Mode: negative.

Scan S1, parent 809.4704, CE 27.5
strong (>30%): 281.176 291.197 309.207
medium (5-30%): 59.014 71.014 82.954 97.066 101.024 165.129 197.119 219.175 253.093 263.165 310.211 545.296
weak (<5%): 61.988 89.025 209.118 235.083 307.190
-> Tentative composition C43H69O14-. (p = 0.63).
Annotated peaks: 59.014 C2H3O2- | 71.014 C3H3O2- | 89.025 C3H5O3- | 97.066 C6H9O- | 101.024 C4H5O3- | 165.129 C11H17O- | 197.119 C11H17O3- | 209.118 C12H17O3- | 219.175 C15H23O- | 235.083 C9H15O7- | 253.093 C9H17O8- | 263.165 C16H23O3- | 281.176 C16H25O4- | 291.197 C18H27O3- | 309.207 C18H29O4- | 545.296 C27H45O11-

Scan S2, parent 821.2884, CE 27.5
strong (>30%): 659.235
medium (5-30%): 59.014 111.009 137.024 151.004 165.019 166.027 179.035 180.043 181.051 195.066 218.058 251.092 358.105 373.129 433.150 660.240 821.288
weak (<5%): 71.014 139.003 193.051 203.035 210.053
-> Precursor loses C6H10O5 to 659.235. By mass alone: 111.009 C5H3O3-, 59.014 C2H3O2-.

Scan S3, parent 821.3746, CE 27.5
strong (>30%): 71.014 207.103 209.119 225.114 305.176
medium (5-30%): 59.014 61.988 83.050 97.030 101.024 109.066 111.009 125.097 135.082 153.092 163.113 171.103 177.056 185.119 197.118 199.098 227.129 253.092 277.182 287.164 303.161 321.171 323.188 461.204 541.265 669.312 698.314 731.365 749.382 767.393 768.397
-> By mass alone: 171.103 C9H15O3-, 163.113 C11H15O-, 135.082 C9H11O-, 125.097 C8H13O-, 111.009 C5H3O3-, 109.066 C7H9O-, 101.024 C4H5O3-, 97.030 C5H5O2-, 83.050 C5H7O-, 71.014 C3H3O2-, 59.014 C2H3O2-.

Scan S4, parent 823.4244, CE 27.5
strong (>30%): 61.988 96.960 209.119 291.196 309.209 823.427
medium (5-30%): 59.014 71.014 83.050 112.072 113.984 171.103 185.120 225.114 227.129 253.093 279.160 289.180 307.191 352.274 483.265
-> By mass alone: 171.103 C9H15O3-, 83.050 C5H7O-, 71.014 C3H3O2-, 59.014 C2H3O2-.

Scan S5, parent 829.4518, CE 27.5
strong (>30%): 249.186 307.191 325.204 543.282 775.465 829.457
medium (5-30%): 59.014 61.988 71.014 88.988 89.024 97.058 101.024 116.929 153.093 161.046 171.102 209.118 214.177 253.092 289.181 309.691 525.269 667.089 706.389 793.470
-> By mass alone: 153.093 C9H13O2-, 101.024 C4H5O3-, 89.024 C3H5O3-, 71.014 C3H3O2-, 59.014 C2H3O2-.

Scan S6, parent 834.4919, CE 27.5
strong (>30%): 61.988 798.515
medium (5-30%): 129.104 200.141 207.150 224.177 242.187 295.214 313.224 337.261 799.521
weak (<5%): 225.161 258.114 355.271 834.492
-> Precursor loses HCl to 798.515. By mass alone: 129.104 C6H13N2O-.

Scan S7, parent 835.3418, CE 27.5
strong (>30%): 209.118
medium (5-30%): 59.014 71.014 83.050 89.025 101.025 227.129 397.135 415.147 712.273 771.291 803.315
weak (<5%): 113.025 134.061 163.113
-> Precursor loses CH4O to 803.315. By mass alone: 101.025 C4H5O3-, 89.025 C3H5O3-, 83.050 C5H7O-, 71.014 C3H3O2-, 59.014 C2H3O2-.

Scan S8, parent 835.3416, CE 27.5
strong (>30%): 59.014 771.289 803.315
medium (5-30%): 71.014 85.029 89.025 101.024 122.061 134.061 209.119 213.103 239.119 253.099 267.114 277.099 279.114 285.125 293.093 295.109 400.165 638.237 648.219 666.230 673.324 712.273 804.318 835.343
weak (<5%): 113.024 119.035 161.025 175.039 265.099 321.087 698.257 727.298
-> Tentative composition C42H51N4O14-. (p = 0.81).
Annotated peaks: 59.014 C2H3O2- | 71.014 C3H3O2- | 85.029 C4H5O2- | 89.025 C3H5O3- | 101.024 C4H5O3- | 113.024 C5H5O3- | 119.035 C4H7O4- | 122.061 C7H8NO- | 134.061 C8H8NO- | 161.025 C9H5O3- | 175.039 C10H7O3- | 209.119 C12H17O3- | 213.103 C13H13N2O- | 239.119 C15H15N2O- | 253.099 C15H13N2O2- | 265.099 C16H13N2O2- | 267.114 C16H15N2O2- | 279.114 C17H15N2O2- | 285.125 C16H17N2O3- | 293.093 C17H13N2O3- | 295.109 C17H15N2O3- | 321.087 C18H13N2O4- | 648.219 C33H34N3O11- | 666.230 C33H36N3O12- | 698.257 C34H40N3O13- | 712.273 C35H42N3O13- | 771.289 C40H43N4O12- | 803.315 C41H47N4O13- | 835.343 C42H51N4O14- precursor

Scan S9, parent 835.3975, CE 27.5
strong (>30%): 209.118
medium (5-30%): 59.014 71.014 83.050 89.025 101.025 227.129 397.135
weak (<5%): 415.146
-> By mass alone: 101.025 C4H5O3-, 89.025 C3H5O3-, 83.050 C5H7O-, 71.014 C3H3O2-, 59.014 C2H3O2-.

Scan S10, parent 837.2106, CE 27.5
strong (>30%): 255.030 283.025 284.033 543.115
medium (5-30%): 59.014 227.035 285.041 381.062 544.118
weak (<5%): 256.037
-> Likely formula C37H42O22 ([M-H]-, ion C37H41O22-). (p = 0.74).
Annotated peaks: 59.014 C2H3O2- | 227.035 C13H7O4- | 284.033 C15H8O6-• | 285.041 C15H9O6- | 381.062 C20H13O8- | 543.115 C26H23O13-

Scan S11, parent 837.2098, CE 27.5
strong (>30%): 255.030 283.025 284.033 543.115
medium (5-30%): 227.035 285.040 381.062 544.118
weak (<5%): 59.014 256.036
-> Likely formula C37H42O22 ([M-H]-, ion C37H41O22-). Likely class: Flavonoids. (p = 0.75).
Annotated peaks: 59.014 C2H3O2- | 227.035 C13H7O4- | 284.033 C15H8O6-• | 285.040 C15H9O6- | 381.062 C20H13O8- | 543.115 C26H23O13-

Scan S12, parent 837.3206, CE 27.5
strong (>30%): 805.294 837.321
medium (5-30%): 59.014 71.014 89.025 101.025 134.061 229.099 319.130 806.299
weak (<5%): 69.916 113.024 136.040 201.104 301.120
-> [M-H]- of C41H50N4O15; probably Ep-PxB-2, COC(=O)C1C(=O)c2c([nH]c(Cc3[nH]c(C=O)c(C)c3CCOC3OC(CO)C(O)C(O)C3O)c2C)C1c1[nH]c(C=C2NC(=O)C(C(O)CO)=C2C)c(C)c1CCC(=O)O or a near isomer. (p = 0.73).
Annotated peaks: 59.014 C2H3O2- | 71.014 C3H3O2- | 89.025 C3H5O3- | 101.025 C4H5O3- | 113.024 C5H5O3- | 134.061 C8H8NO- | 136.040 C7H6NO2- | 201.104 C12H13N2O- | 229.099 C13H13N2O2- | 301.120 C16H17N2O4- | 319.130 C16H19N2O5- | 805.294 C40H45N4O14- | 837.321 C41H49N4O15- precursor
Structure candidates for C41H50N4O15 [M-H]-, most likely first: Ep-PxB-2, COC(=O)C1C(=O)c2c([nH]c(Cc3[nH]c(C=O)c(C)c3CCOC3OC(CO)C(O)C(O)C3O)c2C)C1c1[nH]c(C=C2NC(=O)C(C(O)CO)=C2C)c(C)c1CCC(=O)O, p=0.73 | something else, p=0.27

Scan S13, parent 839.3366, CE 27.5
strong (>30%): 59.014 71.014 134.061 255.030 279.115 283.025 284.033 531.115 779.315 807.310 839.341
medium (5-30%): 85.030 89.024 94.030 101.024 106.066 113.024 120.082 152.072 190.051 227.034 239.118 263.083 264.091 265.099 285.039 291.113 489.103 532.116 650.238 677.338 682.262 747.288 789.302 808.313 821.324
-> Tentative composition C41H51N4O15-. (p = 0.78).
Annotated peaks: 59.014 C2H3O2- | 71.014 C3H3O2- | 85.030 C4H5O2- | 89.024 C3H5O3- | 94.030 C5H4NO- | 101.024 C4H5O3- | 106.066 C7H8N- | 113.024 C5H5O3- | 120.082 C8H10N- | 134.061 C8H8NO- | 152.072 C8H10NO2- | 190.051 C10H8NO3- | 227.034 C13H7O4- | 239.118 C15H15N2O- | 263.083 C16H11N2O2- | 265.099 C16H13N2O2- | 279.115 C17H15N2O2- | 284.033 C15H8O6-• | 285.039 C13H7N3O5-• | 291.113 C18H15N2O2- | 682.262 C34H40N3O12- | 747.288 C38H43N4O12- | 779.315 C39H47N4O13- | 789.302 C40H45N4O13- | 807.310 C40H47N4O14- | 821.324 C41H49N4O14- | 839.341 C41H51N4O15- precursor

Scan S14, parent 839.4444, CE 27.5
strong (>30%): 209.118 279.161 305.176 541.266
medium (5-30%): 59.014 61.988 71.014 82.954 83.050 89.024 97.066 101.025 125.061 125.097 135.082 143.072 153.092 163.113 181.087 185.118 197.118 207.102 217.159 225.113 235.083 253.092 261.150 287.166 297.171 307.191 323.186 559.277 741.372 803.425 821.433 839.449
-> Tentative composition C43H67O16-. (p = 0.81).
Annotated peaks: 59.014 C2H3O2- | 71.014 C3H3O2- | 83.050 C5H7O- | 89.024 C3H5O3- | 97.066 C6H9O- | 101.025 C4H5O3- | 125.061 C7H9O2- | 125.097 C8H13O- | 135.082 C9H11O- | 143.072 C7H11O3- | 153.092 C9H13O2- | 163.113 C11H15O- | 181.087 C10H13O3- | 185.118 C10H17O3- | 197.118 C11H17O3- | 207.102 C12H15O3- | 209.118 C12H17O3- | 225.113 C12H17O4- | 235.083 C9H15O7- | 253.092 C9H17O8- | 261.150 C16H21O3- | 279.161 C16H23O4- | 287.166 C18H23O3- | 297.171 C16H25O5- | 305.176 C18H25O4- | 307.191 C18H27O4- | 323.186 C18H27O5- | 541.266 C27H41O11- | 559.277 C27H43O12- | 741.372 C37H57O15- | 803.425 C43H63O14- | 821.433 C43H65O15- | 839.449 C43H67O16- precursor

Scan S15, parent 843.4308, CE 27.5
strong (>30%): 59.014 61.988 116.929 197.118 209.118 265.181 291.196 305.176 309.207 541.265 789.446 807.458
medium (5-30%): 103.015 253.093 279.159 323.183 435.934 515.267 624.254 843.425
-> Precursor loses HCl to 807.458. By mass alone: 59.014 C2H3O2-.

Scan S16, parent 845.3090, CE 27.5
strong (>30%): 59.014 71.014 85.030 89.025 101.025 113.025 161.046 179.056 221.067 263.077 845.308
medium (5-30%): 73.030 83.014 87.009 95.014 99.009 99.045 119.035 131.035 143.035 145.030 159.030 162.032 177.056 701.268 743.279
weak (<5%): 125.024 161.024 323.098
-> Tentative composition C38H53O21-. (p = 0.87).
Annotated peaks: 59.014 C2H3O2- | 71.014 C3H3O2- | 73.030 C3H5O2- | 83.014 C4H3O2- | 85.030 C4H5O2- | 87.009 C3H3O3- | 89.025 C3H5O3- | 95.014 C5H3O2- | 99.009 C4H3O3- | 99.045 C5H7O2- | 101.025 C4H5O3- | 113.025 C5H5O3- | 119.035 C4H7O4- | 125.024 C6H5O3- | 131.035 C5H7O4- | 143.035 C6H7O4- | 145.030 C9H5O2- | 159.030 C6H7O5- | 161.024 C9H5O3- | 161.046 C6H9O5- | 162.032 C9H6O3-• | 177.056 C10H9O3- | 179.056 C6H11O6- | 221.067 C8H13O7- | 263.077 C10H15O8- | 323.098 C12H19O10- | 701.268 C32H45O17- | 743.279 C34H47O18- | 845.308 C38H53O21- precursor

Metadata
Study organism: Aconitum carmichaelii
Acquired on: Q Exactive
Study: Reference metabolome of Aconitum carmichaelii, several tissues, redundant spectra removed
